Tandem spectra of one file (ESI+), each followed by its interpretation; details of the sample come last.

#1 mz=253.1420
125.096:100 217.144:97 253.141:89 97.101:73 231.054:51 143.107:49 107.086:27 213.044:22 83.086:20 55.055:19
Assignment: Ion C14H21O4+, likely [M+H]+ of C14H20O4; structure open. A better scan would help confirm this. Confidence 0.72. It comes off at 117 s.
Fragment ions: m/z 55.055 C4H7+ | m/z 83.086 C6H11+ | m/z 97.101 C7H13+ | m/z 107.086 C8H11+ | m/z 143.107 C8H15O2+ | m/z 253.141 precursor

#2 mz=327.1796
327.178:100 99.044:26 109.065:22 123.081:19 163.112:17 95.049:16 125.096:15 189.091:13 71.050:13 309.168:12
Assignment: Ion formula probably C17H27O6+. This ion alone may not settle the call. Confidence 0.79. It comes off at 117 s.
Fragment ions: m/z 71.050 C4H7O+ | m/z 95.049 C6H7O+ | m/z 99.044 C5H7O2+ | m/z 109.065 C7H9O+ | m/z 163.112 C11H15O+ | m/z 309.168 C17H25O5+ | m/z 327.178 precursor

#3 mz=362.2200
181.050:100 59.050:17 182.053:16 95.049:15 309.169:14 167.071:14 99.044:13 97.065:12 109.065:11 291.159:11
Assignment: [M+NH4]+ of C17H28O7; a weak lead is Monic acid A, CC(=CC(=O)O)CC1OCC(CC2OC2C(C)C(C)O)C(O)C1O or something close to it. Confidence 0.50. It comes off at 118 s.
Fragment ions: m/z 59.050 C3H7O+ | m/z 95.049 C6H7O+ | m/z 97.065 C6H9O+ | m/z 99.044 C5H7O2+ | m/z 109.065 C7H9O+ | m/z 167.071 C9H11O3+ | m/z 181.050 C9H9O4+ | m/z 291.159 C17H23O4+ | m/z 309.169 C17H25O5+
Structure candidates for C17H28O7 [M+NH4]+, most likely first: Monic acid A, CC(=CC(=O)O)CC1OCC(CC2OC2C(C)C(C)O)C(O)C1O: 0.34 | CC1(C)OC2OC(CCC(=O)CCCO)C3OC(C)(C)OC3C2O1: 0.04 | other: 0.62

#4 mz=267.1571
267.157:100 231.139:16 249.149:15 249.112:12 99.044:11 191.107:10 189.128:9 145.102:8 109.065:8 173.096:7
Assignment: Composition C15H23O4+; not identified further. A better scan would help confirm this. Confidence 0.90. It comes off at 119 s.
Fragment ions: m/z 99.044 C5H7O2+ | m/z 109.065 C7H9O+ | m/z 145.102 C11H13+ | m/z 173.096 C12H13O+ | m/z 189.128 C13H17O+ | m/z 191.107 C12H15O2+ | m/z 231.139 C15H19O2+ | m/z 249.149 C15H21O3+ | m/z 267.157 precursor

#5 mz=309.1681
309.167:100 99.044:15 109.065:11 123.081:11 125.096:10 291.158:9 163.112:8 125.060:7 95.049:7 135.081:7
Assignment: Ion formula probably C15H26NaO5+. Confidence 0.64. It comes off at 119 s.
Fragment ions: m/z 95.049 C6H7O+ | m/z 99.044 C5H7O2+ | m/z 109.065 C7H9O+ | m/z 125.060 C7H9O2+ | m/z 163.112 C11H15O+ | m/z 291.158 C15H24NaO4+ | m/z 309.167 precursor

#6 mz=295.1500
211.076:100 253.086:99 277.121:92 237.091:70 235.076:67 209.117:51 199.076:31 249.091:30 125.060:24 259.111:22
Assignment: Ion formula probably C14H24NaO5+. A better scan would help confirm this. Some main peaks are unassigned, so the spectrum may be mixed. It comes off at 120 s.

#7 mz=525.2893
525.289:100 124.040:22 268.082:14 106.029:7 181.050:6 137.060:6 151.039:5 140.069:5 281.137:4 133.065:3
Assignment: Ion C24H45O12+, likely [M+H]+ of C24H44O12; structure open. A better scan would help confirm this. Confidence 0.78. It comes off at 120 s.
Fragment ions: m/z 133.065 C9H9O+ | m/z 137.060 C8H9O2+ | m/z 151.039 C8H7O3+ | m/z 181.050 C9H9O4+ | m/z 281.137 C15H21O5+ | m/z 525.289 precursor

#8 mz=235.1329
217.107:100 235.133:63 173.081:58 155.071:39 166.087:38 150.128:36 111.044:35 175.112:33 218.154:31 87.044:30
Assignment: Composition C14H19O3+; not identified further. Confidence 0.91. It comes off at 121 s.
Fragment ions: m/z 87.044 C4H7O2+ | m/z 111.044 C6H7O2+ | m/z 155.071 C8H11O3+ | m/z 175.112 C12H15O+ | m/z 235.133 precursor

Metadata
Organism: Homo sapiens
Mass spectrometer: Q Exactive
Method: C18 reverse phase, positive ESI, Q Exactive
Time: day 7
Extract: ethanol-water (9:1)
Material: arm skin swab
Accession: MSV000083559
